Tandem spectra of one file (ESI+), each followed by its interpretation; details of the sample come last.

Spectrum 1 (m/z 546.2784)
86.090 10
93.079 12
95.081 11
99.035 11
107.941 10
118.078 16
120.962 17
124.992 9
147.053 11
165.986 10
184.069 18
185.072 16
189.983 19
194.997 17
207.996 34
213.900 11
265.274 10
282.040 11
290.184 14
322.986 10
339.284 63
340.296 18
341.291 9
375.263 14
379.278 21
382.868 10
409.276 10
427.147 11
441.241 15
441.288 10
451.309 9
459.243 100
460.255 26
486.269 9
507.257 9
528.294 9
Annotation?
Tentative composition C24H46NNaO9P+. Observed at 407 s.

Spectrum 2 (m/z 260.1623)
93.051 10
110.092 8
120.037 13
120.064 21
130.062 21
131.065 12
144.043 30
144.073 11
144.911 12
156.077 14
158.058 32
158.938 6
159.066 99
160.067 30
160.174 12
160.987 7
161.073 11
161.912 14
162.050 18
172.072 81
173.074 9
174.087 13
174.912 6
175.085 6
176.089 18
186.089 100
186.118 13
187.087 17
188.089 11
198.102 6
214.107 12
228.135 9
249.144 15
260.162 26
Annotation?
Tentative composition C16H22NO2+. Some main peaks are unassigned, so the spectrum may be mixed. Observed at 328 s.

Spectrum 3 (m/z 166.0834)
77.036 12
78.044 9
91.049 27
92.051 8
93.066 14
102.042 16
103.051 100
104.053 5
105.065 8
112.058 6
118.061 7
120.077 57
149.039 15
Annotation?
Precursor loses CH2O2 to 120.077. Formula candidates: C4H12N3O4+, score 0.16. Observed at 30 s.

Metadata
Species named by the depositors: Homo sapiens
MS platform: maXis
Preparation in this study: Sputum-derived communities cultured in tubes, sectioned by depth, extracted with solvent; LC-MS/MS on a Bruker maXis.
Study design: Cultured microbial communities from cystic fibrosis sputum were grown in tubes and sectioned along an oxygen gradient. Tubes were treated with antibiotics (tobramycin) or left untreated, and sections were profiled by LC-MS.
Material: sputum culture section
Data set: 3D WinCF Tubes
Accession: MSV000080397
